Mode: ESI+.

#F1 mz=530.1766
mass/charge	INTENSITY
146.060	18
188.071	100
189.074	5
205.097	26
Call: Ranked ion formulas (unconfirmed): C25H28N3O10+, score 0.12. Eluted at 49 s.

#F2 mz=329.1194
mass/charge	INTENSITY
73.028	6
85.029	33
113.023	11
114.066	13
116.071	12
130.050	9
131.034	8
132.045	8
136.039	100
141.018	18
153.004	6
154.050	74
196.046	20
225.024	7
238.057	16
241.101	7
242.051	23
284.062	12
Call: Neutral losses: C2H7N to 284.062, C3H9NO2 to 238.057. Low-mass fragments fit 130.050 C5H8NO3+, 116.071 C5H10NO2+, 114.066 C4H8N3O+, 113.023 C5H5O3+, 85.029 C4H5O2+, 73.028 C3H5O2+. Eluted at 48 s.

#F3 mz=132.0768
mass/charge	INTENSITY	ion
86.060	5
86.097	27
90.055	100	C3H8NO2+ loss of CH2N2
104.049	5
132.077	56	precursor
Call: [M+H]+ of C4H9N3O2; best candidate, uncertain: Creatine, CN(CC(=O)O)C(=N)N. Class: Carboxylic acids and derivatives. Eluted at 46 s.
Structure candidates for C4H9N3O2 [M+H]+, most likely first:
  Creatine, CN(CC(=O)O)C(=N)N 0.66
  not listed 0.34

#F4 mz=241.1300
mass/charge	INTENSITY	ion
70.065	36	C4H8N+ loss of C6H9N3O3
84.081	78	C5H10N+ loss of C5H7N3O3
98.060	27	C5H8NO+ loss of C5H9N3O2
99.044	23	C5H7O2+ loss of C5H10N4O
109.076	69	C6H9N2+ loss of C4H8N2O3
113.042	20
123.044	16	C7H7O2+ loss of C3H10N4O
126.103	29	C6H12N3+ loss of C4H5NO3
153.004	15
153.066	16	C7H9N2O2+ loss of C3H8N2O
168.058	34
170.093	60	C7H12N3O2+ loss of C3H5NO
178.086	19
195.111	20
196.145	70
205.097	17
223.109	54
241.129	100	precursor
Call: [M+H]+ of C10H16N4O3; probably Anserine, Cn1cncc1CC(NC(=O)CCN)C(=O)O or a near isomer. Eluted at 47 s.
Structure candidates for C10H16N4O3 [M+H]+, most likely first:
  Anserine, Cn1cncc1CC(NC(=O)CCN)C(=O)O 0.32
  Balenine, Cn1cnc(CC(NC(=O)CCN)C(=O)O)c1 0.04
  not listed 0.64

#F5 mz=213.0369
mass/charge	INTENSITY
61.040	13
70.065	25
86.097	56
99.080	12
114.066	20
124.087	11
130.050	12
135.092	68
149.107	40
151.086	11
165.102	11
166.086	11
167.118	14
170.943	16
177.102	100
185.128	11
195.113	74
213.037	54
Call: Not annotated. Eluted at 43 s.

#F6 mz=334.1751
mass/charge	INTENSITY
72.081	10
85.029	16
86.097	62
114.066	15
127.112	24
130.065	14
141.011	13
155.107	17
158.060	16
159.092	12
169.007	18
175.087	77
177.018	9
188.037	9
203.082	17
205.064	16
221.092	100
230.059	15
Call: Probably not a sample metabolite as such: calcium adduct ion, CaC11H31N2O5Na+. Eluted at 56 s.

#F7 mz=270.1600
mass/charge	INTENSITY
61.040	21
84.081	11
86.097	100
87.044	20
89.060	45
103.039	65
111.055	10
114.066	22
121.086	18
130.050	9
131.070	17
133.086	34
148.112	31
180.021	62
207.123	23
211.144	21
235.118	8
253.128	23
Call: Low-mass fragments fit 148.112 C10H14N+, 114.066 C4H8N3O+, 111.055 C5H7N2O+, 86.097 C5H12N+, 84.081 C5H10N+. Commonly read as 86.097 (leucine or isoleucine immonium), though other structures fit. Eluted at 44 s.

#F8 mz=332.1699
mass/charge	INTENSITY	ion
60.081	18	C3H10N+
61.040	7
69.034	6	C4H5O+
72.081	6	C4H10N+
85.029	36	C4H5O2+
111.044	27	C6H7O2+
114.066	10
129.055	45	C6H9O3+
135.044	9	C8H7O2+ loss of C7H19NO5
138.055	16	C7H8NO2+ loss of C8H18O5
144.102	7	C7H14NO2+ loss of C8H12O5
149.060	22	C9H9O2+ loss of C6H17NO5
155.068	25
171.065	17	C8H11O4+ loss of C7H15NO3
199.022	7
213.076	53	C10H13O5+ loss of C5H13NO2
255.086	17	C12H15O6+ loss of C3H11NO
332.170	100	precursor
Call: C15H26NO7+; most likely C15H25NO7 as [M+H]+. No structure assigned. Eluted at 43 s.

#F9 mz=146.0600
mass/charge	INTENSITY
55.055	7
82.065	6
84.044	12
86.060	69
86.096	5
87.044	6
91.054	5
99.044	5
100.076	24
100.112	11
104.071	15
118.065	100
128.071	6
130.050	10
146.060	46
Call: Composition C9H8NO+; not identified further. Eluted at 48 s.

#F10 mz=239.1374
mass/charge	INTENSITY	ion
81.034	29	C5H5O+ loss of C7H14N2O2
86.096	18	C5H12N+ loss of C7H7NO3
89.060	96
108.045	21	C6H6NO+ loss of C6H13NO2
114.066	45
125.096	31	C8H13O+ loss of C4H6N2O2
126.055	22	C6H8NO2+ loss of C6H11NO
133.086	38
134.096	30	C9H12N+ loss of C3H7NO3
137.096	22	C9H13O+ loss of C3H6N2O2
142.050	22	C6H8NO3+ loss of C6H11N
180.065	22	C9H10NO3+ loss of C3H9N
192.101	16	C11H14NO2+ loss of CH5NO
193.133	99	C11H17N2O+ loss of CH2O2
194.117	35	C11H16NO2+ loss of CH3NO
203.094	17	C12H13NO2+•
221.129	54	C12H17N2O2+ loss of H2O
239.138	100	precursor
Call: C12H19N2O3+; most likely C12H18N2O3 as [M+H]+. No structure assigned. This scan alone may not settle the call. Eluted at 54 s.

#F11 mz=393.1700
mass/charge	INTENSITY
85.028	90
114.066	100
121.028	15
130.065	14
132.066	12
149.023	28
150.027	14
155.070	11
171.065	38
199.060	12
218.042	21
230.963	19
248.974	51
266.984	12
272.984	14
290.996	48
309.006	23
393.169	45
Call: Low-mass fragments fit 155.070 C8H11O3+, 132.066 C5H10NO3+, 130.065 C9H8N+, 114.066 C4H8N3O+, 85.028 C4H5O2+. Eluted at 45 s.

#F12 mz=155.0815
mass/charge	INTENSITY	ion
57.070	5	C4H9+ loss of C3H2N2O2
84.081	100	C5H10N+ loss of C2HNO2
86.097	5
110.071	37
126.091	6
127.087	5	C6H11N2O+ loss of CO
136.039	34
137.043	5
138.055	4	C7H8NO2+ loss of NH3
155.082	13	precursor
Call: C7H11N2O2+; most likely C7H10N2O2 as [M+H]+. No structure assigned. Eluted at 47 s.

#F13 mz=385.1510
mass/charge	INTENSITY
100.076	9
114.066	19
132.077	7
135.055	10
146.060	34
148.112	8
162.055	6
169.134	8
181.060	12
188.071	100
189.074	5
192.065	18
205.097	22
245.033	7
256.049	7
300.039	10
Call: Ranked ion formulas (unconfirmed): C19H21N4O5+, score 0.25. Low-mass fragments fit 169.134 C9H17N2O+, 148.112 C10H14N+, 114.066 C4H8N3O+, 100.076 C5H10NO+. Eluted at 56 s.

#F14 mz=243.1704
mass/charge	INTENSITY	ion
61.040	6
83.049	6	C5H7O+ loss of C7H16N2O2
84.044	6	C4H6NO+ loss of C8H17NO2
84.081	100	C5H10N+ loss of C7H13NO3
85.028	29	C4H5O2+ loss of C8H18N2O
86.097	11	C5H12N+ loss of C7H11NO3
100.112	11	C6H14N+ loss of C6H9NO3
109.028	6	C6H5O2+ loss of C6H18N2O
165.102	11	C9H13N2O+ loss of C3H10O2
168.058	12
185.081	10
196.144	13
197.129	11	C10H17N2O2+ loss of C2H6O
197.164	5
198.113	6	C10H16NO3+ loss of C2H7N
207.114	7
225.124	14
243.170	45	precursor
Call: Best ion formula, uncertain: C12H23N2O3+. Class: Carboxylic acids and derivatives. Eluted at 53 s.

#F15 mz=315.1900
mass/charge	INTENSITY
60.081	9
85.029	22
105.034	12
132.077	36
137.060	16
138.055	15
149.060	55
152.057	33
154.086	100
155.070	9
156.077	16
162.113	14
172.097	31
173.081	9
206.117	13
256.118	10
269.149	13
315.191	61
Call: Neutral losses: C2H6O to 269.149. Low-mass fragments fit 172.097 C8H14NO3+, 162.113 C7H16NO3+, 155.070 C8H11O3+, 154.086 C8H12NO2+, 138.055 C7H8NO2+, 85.029 C4H5O2+, 60.081 C3H10N+. Commonly read as 85.029 (the acylcarnitine marker), though other structures fit. Eluted at 43 s.

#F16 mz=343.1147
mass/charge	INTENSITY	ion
85.029	7	C4H5O2+
88.022	8
114.066	19
132.044	100	C8H6NO+
134.027	21
150.055	20	C8H8NO2+ loss of C6H11NO6
163.075	6	C10H11O2+ loss of C4H8N2O6
166.123	17	C10H16NO+ loss of C4H3NO7
168.066	10	C8H10NO3+ loss of C6H9NO5
176.038	4
Call: C14H19N2O8+; most likely C14H15NO8 as [M+NH4]+. No structure assigned. Class: Organooxygen compounds. Eluted at 44 s.
Structure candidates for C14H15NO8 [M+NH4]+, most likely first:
  O=C1Nc2ccccc2C1OC1OC(C(=O)O)C(O)C(O)C1O (in silico) 0.15
  not listed 0.85

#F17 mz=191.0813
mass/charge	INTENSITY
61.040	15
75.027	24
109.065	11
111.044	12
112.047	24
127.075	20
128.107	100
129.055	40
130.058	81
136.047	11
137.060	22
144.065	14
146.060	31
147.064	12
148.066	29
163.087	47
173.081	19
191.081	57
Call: Neutral losses: CO to 163.087, CH3NO to 146.060. Low-mass fragments fit 128.107 C7H14NO+, 111.044 C6H7O2+, 109.065 C7H9O+. Eluted at 53 s.

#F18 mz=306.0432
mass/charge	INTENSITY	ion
85.029	45	C4H5O2+
86.032	15
86.097	44	C5H12N+
87.100	15
125.060	17	C7H9O2+ loss of C2H8NNaO3S2
126.063	14
129.055	13	C6H9O3+ loss of C3H8NNaO2S2
130.050	11	C5H8NO3+ loss of C4H9NaO2S2
132.102	16	C6H14NO2+ loss of C3H3NaO3S2
143.070	14	C7H11O3+ loss of C2H6NNaO2S2
144.074	13
152.032	17	C5H7NNaO3+ loss of C4H10O2S2
162.022	11	C5H8NO3S+ loss of C4H9NaO2S
177.002	11	C4H10NaO2S2+ loss of C5H7NO3
184.004	20	C5H7NNaO3S+ loss of C4H10O2S
202.144	20
264.033	18	C7H15NNaO4S2+ loss of C2H2O
306.044	100	precursor
Call: Best ion formula, uncertain: C9H17NNaO5S2+. This ion alone may not settle the call. Eluted at 48 s.

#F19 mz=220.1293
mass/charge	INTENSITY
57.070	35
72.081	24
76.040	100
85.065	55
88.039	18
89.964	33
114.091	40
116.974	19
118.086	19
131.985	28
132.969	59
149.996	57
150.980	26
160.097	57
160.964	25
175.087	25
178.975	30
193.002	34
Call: Low-mass fragments fit 160.097 C7H14NO3+, 118.086 C5H12NO2+, 114.091 C6H12NO+, 88.039 C3H6NO2+, 85.065 C5H9O+, 76.040 C2H6NO2+, 72.081 C4H10N+, 57.070 C4H9+. Eluted at 52 s.

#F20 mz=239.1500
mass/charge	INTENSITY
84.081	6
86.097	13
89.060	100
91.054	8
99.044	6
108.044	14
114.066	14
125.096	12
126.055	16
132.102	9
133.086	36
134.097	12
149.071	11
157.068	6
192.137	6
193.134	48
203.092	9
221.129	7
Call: Low-mass fragments fit 134.097 C9H12N+, 133.086 C6H13O3+, 132.102 C6H14NO2+, 126.055 C6H8NO2+, 114.066 C4H8N3O+, 108.044 C6H6NO+, 91.054 C7H7+, 89.060 C4H9O2+, 86.097 C5H12N+, 84.081 C5H10N+. Commonly read as 133.086 (polyethylene glycol unit), 89.060 (polyethylene glycol unit), though other structures fit. Eluted at 48 s.

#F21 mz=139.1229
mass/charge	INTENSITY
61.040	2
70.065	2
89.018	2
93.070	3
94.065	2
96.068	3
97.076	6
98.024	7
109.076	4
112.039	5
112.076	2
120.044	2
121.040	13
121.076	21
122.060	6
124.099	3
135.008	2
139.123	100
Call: Best ion formula, uncertain: C8H15N2+. The call may need more than this one scan. Eluted at 43 s.

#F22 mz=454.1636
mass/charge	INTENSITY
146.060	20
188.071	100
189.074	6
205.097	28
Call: Ranked ion formulas (unconfirmed): C20H28N3O7S+, score 0.69. Top candidate: [M+H]+ of C20H27N3O7S. Under C20H28N3O7S+: fragments: 205.097 C11H13N2O2+, 188.071 C11H10NO2+, 146.060 C9H8NO+. Eluted at 53 s.

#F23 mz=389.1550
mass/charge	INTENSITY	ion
61.040	30
72.081	14	C4H10N+
85.029	8	C4H5O2+
114.066	24
126.091	8	C7H12NO+
135.092	10	C8H11N2+
141.018	15	C6H5O4+
177.102	17	C10H13N2O+
185.129	17	C9H17N2O2+
188.071	11	C11H10NO2+
195.113	17	C10H15N2O2+ loss of C6H10O7
196.061	11	C9H10NO4+ loss of C7H15NO5
213.124	100	C10H17N2O3+ loss of C6H8O6
213.159	10	C11H21N2O2+ loss of C5H4O7
214.127	6
215.138	5
389.154	8	precursor
Call: Best ion formula, uncertain: C16H25N2O9+. Eluted at 49 s.

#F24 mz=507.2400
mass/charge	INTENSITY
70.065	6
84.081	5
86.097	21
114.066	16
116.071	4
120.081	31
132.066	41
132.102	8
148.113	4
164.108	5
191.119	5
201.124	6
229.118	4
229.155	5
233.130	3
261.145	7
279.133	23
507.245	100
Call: Ranked ion formulas (unconfirmed): C19H35N6O10+, score 0.16. Low-mass fragments fit 164.108 C10H14NO+, 148.113 C10H14N+, 132.066 C5H10NO3+, 120.081 C8H10N+, 116.071 C5H10NO2+, 114.066 C4H8N3O+, 86.097 C5H12N+, 84.081 C5H10N+, 70.065 C4H8N+. Commonly read as 120.081 (phenylalanine immonium), 86.097 (leucine or isoleucine immonium), though other structures fit. Eluted at 45 s.

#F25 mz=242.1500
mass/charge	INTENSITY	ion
70.065	13	C4H8N+ loss of C7H12N2O3
84.081	100	C5H10N+ loss of C6H10N2O3
98.060	7	C5H8NO+ loss of C6H12N2O2
109.076	17	C6H9N2+ loss of C5H11NO3
123.044	10	C7H7O2+ loss of C4H13N3O
126.103	9	C6H12N3+ loss of C5H8O3
153.004	12
165.103	8	C9H13N2O+ loss of C2H7NO2
168.057	35
170.093	15	C7H12N3O2+ loss of C4H8O
178.086	10	C10H12NO2+ loss of CH8N2O
186.068	6
195.112	7	C10H15N2O2+ loss of CH5NO
196.145	86	C10H18N3O+ loss of CH2O2
223.109	13
224.093	7
225.024	7
242.151	24	precursor
Call: C11H20N3O3+; most likely C11H19N3O3 as [M+H]+. No structure assigned. Class: Carboxylic acids and derivatives. Eluted at 46 s.
Structure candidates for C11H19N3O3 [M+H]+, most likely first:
  N6-[(2R)-3,4-Dihydro-2H-pyrrol-2-ylcarbonyl]-lysine, NC(CCCCNC(=O)C1CCC=N1)C(=O)O 0.33
  2-amino-6-[[(2S)-2-aminopent-4-ynoyl]amino]hexanoic acid, C#CCC(N)C(=O)NCCCCC(N)C(=O)O 0.05
  not listed 0.62

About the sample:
Organism: Homo sapiens
Acquired on: Q Exactive
Preparation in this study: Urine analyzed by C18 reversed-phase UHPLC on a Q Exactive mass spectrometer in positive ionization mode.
Method: C18 RP-UHPLC positive mode, Q Exactive
Clinical group: healthy
Material: urine
Study: SEED Grants - - Urine
Accession: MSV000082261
